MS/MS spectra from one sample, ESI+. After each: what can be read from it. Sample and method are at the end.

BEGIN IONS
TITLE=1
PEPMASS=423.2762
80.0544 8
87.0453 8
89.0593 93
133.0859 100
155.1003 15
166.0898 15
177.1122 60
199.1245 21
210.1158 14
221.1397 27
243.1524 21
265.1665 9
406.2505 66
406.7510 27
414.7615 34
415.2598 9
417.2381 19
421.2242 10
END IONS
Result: Neutral losses: NH3 to 406.2505. Small ions: 89.0593 C4H9O2+. No confident formula. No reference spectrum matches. Retention time: 195 s.

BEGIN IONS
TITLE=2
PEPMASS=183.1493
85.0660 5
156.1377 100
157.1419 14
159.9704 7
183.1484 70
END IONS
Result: Likely formula C10H18N2O ([M+H]+, ion C10H19N2O+). Retention time: 196 s.
Peak assignments: 156.1377 C9H18NO+ (loss of HCN); 183.1484 C10H19N2O+ (precursor)

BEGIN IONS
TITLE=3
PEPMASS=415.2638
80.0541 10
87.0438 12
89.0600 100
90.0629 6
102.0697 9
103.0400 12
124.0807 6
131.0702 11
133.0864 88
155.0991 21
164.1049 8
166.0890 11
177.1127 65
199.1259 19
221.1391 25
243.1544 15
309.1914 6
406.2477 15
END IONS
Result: Small ions: 131.0702 C6H11O3+, 89.0600 C4H9O2+, 87.0438 C4H7O2+. No confident formula. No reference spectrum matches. Retention time: 196 s.

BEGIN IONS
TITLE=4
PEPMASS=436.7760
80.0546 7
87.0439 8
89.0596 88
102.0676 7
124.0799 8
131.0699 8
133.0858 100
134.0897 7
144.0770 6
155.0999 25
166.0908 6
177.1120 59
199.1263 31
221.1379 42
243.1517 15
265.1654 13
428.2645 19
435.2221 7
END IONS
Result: Small ions: 89.0596 C4H9O2+, 87.0439 C4H7O2+. No confident formula. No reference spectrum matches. Retention time: 197 s.

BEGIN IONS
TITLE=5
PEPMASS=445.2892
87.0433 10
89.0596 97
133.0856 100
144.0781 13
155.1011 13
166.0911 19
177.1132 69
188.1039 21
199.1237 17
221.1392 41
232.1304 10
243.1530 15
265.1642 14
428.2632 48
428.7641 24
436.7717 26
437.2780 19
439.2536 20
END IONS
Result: Neutral losses: NH3 to 428.2632. Small ions: 89.0596 C4H9O2+, 87.0433 C4H7O2+. No confident formula. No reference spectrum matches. Retention time: 198 s.

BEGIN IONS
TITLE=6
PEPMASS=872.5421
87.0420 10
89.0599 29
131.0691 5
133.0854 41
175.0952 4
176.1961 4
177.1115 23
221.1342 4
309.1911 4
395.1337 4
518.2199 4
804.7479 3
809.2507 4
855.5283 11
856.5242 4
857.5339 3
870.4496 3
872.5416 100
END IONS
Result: [M+NH4]+ of C38H78O20; best candidate, uncertain: OCCOCCOCCOCCOCCOCCOCCOCCOCCOCCOCCOCCOCCOCCOCCOCCOCCOCCOCCO. A better scan would help confirm this. Retention time: 199 s.
Possible structures for C38H78O20 [M+NH4]+ (probability): OCCOCCOCCOCCOCCOCCOCCOCCOCCOCCOCCOCCOCCOCCOCCOCCOCCOCCOCCO (68%); not listed (32%)
Peak assignments: 89.0599 C4H9O2+; 131.0691 C6H11O3+; 175.0952 C8H15O4+; 309.1911 C14H29O7+; 395.1337 C19H23O9+; 872.5416 C38H82NO20+ (precursor)

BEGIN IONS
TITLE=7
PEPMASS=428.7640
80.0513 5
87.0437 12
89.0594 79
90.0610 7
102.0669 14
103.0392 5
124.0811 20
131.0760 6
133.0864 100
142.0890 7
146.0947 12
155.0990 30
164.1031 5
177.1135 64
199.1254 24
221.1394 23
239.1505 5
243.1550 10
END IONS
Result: Small ions: 103.0392 C4H7O3+, 89.0594 C4H9O2+, 87.0437 C4H7O2+. No confident formula. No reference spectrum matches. Retention time: 199 s.

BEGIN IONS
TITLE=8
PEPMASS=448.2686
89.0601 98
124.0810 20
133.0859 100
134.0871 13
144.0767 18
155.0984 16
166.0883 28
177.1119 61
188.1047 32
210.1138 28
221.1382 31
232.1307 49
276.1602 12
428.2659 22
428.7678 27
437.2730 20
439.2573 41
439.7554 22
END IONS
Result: Small ions: 89.0601 C4H9O2+. No confident formula. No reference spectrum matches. Retention time: 199 s.

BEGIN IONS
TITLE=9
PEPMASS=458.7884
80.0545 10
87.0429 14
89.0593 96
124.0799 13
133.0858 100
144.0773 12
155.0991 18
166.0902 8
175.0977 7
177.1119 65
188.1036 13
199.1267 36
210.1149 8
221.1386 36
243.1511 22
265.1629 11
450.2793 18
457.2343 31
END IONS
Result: Small ions: 89.0593 C4H9O2+, 87.0429 C4H7O2+. No confident formula. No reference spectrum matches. Retention time: 199 s.

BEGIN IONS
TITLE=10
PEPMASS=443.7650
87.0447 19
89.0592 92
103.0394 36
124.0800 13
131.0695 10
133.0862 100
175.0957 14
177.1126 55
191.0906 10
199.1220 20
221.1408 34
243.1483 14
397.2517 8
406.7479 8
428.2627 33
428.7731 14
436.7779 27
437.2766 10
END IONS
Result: Small ions: 103.0394 C4H7O3+, 89.0592 C4H9O2+, 87.0447 C4H7O2+. No confident formula. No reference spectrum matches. Retention time: 199 s.

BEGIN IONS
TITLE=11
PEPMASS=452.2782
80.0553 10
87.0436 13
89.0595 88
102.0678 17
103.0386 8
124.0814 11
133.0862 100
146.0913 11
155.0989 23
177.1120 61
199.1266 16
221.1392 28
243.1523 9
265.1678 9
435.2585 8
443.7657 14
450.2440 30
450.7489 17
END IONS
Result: Small ions: 146.0913 C5H12N3O2+, 103.0386 C4H7O3+, 89.0595 C4H9O2+, 87.0436 C4H7O2+. No confident formula. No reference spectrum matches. Retention time: 200 s.

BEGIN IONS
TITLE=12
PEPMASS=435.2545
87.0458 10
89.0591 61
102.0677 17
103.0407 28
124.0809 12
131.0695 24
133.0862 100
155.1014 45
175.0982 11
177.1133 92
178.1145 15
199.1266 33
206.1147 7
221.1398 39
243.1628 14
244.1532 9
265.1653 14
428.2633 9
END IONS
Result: Small ions: 89.0591 C4H9O2+. No confident formula. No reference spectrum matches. Retention time: 200 s.

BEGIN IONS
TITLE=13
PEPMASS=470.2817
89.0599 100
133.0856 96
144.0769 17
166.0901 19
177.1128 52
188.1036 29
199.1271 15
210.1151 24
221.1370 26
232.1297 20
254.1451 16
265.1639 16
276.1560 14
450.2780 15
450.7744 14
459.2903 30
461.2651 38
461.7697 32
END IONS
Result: Small ions: 89.0599 C4H9O2+. No confident formula. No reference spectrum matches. Retention time: 200 s.

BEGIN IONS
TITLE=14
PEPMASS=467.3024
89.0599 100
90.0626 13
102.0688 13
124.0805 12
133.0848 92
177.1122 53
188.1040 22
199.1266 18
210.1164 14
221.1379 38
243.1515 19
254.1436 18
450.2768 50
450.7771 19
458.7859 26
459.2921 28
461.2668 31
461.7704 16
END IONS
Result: Tentative composition C26H43O7+. A better scan would help confirm this. Retention time: 201 s.

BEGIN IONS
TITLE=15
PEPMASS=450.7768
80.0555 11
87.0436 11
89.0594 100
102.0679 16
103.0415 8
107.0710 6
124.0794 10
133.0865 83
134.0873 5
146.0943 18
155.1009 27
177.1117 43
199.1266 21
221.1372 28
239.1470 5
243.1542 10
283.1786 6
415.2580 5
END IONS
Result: Small ions: 107.0710 C4H11O3+, 89.0594 C4H9O2+, 87.0436 C4H7O2+. No confident formula. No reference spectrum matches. Retention time: 201 s.

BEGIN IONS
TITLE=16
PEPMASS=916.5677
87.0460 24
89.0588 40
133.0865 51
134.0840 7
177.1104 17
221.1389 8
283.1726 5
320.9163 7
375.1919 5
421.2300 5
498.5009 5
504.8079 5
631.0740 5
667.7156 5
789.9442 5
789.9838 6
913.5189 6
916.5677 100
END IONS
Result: Likely OCCOCCOCCOCCOCCOCCOCCOCCOCCOCCOCCOCCOCCOCCOCCOCCOCCOCCOCCOCCO (C40H82O21, [M+NH4]+). Class: Organooxygen compounds. Retention time: 201 s.
Possible structures for C40H82O21 [M+NH4]+ (probability): OCCOCCOCCOCCOCCOCCOCCOCCOCCOCCOCCOCCOCCOCCOCCOCCOCCOCCOCCOCCO (72%); not listed (28%)
Peak assignments: 89.0588 C4H9O2+ (piece *CCOCCO); 221.1389 C10H21O5+ (piece *CCOCCOCCOCCOCCO); 498.5009 C35H64N+; 916.5677 C40H86NO21+ (precursor)

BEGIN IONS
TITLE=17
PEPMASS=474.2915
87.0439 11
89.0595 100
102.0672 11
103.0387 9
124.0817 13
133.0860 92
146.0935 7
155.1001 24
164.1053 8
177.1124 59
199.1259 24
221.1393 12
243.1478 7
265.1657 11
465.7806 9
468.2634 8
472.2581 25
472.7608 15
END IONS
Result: Tentative composition C20H44NO11+. Retention time: 202 s.
Peak assignments: 87.0439 C4H7O2+; 89.0595 C4H9O2+; 103.0387 C4H7O3+; 221.1393 C10H21O5+; 265.1657 C12H25O6+

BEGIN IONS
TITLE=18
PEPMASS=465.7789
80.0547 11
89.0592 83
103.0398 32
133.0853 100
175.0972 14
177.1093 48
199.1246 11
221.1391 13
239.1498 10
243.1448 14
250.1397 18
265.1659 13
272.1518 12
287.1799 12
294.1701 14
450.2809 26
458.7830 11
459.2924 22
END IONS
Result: Small ions: 89.0592 C4H9O2+. No confident formula. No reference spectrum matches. Retention time: 202 s.

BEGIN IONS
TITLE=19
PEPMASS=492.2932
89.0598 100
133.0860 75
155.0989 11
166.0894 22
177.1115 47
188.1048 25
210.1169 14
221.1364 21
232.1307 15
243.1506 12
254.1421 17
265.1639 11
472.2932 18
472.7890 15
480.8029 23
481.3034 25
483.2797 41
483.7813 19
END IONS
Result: Small ions: 89.0598 C4H9O2+. No confident formula. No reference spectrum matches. Retention time: 202 s.

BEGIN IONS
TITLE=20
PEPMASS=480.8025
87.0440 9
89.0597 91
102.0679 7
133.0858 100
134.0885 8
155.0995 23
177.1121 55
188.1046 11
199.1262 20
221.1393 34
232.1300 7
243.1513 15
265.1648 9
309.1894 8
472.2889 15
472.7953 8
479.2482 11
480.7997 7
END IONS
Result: Small ions: 89.0597 C4H9O2+, 87.0440 C4H7O2+. No confident formula. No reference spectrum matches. Retention time: 203 s.

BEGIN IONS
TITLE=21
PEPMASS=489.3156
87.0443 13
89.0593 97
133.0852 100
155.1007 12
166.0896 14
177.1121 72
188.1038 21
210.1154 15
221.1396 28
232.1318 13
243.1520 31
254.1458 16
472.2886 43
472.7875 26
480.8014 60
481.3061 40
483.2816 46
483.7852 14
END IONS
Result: Neutral losses: NH3 to 472.2886. Small ions: 89.0593 C4H9O2+, 87.0443 C4H7O2+. No confident formula. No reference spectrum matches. Retention time: 203 s.

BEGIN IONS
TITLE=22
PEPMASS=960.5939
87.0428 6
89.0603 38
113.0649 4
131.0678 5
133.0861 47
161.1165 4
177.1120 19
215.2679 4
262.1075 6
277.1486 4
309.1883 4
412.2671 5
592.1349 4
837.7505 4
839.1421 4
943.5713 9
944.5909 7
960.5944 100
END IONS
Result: Likely OCCOCCOCCOCCOCCOCCOCCOCCOCCOCCOCCOCCOCCOCCOCCOCCOCCOCCOCCOCCOCCO (C42H86O22, [M+NH4]+). Retention time: 203 s.
Possible structures for C42H86O22 [M+NH4]+ (probability): OCCOCCOCCOCCOCCOCCOCCOCCOCCOCCOCCOCCOCCOCCOCCOCCOCCOCCOCCOCCOCCO (72%); not listed (28%)
Peak assignments: 89.0603 C4H9O2+ (piece *CCOCCO); 161.1165 C8H17O3+; 262.1075 C14H16NO4+; 309.1883 C14H29O7+ (piece *CCOCCOCCOCCOCCOCCOCCO); 412.2671 C22H38NO6+; 943.5713 C42H87O22+ (loss of NH3); 960.5944 C42H90NO22+ (precursor)

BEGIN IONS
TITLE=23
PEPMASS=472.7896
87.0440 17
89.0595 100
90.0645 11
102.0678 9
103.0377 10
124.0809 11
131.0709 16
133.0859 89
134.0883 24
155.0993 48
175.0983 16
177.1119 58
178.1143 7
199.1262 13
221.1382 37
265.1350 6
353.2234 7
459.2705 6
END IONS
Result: Small ions: 131.0709 C6H11O3+, 89.0595 C4H9O2+, 87.0440 C4H7O2+. No confident formula. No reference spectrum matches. Retention time: 204 s.

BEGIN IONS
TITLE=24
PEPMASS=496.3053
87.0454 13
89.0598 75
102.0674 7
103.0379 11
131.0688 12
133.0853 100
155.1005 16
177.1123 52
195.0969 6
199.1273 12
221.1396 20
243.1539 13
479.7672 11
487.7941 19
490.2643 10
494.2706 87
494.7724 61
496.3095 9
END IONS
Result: Small ions: 103.0379 C4H7O3+, 89.0598 C4H9O2+. No confident formula. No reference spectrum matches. Retention time: 204 s.

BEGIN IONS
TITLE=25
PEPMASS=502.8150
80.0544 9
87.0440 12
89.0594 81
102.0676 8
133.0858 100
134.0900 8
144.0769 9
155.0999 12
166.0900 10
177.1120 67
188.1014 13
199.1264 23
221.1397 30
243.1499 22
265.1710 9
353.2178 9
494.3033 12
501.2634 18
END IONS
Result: Small ions: 89.0594 C4H9O2+, 87.0440 C4H7O2+. No confident formula. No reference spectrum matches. Retention time: 205 s.

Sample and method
Species: Homo sapiens
MS platform: maXis impact HD
Sample: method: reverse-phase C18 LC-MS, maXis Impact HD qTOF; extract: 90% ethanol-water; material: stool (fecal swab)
Title: American Gut Phase 1 - Metabolomics
MassIVE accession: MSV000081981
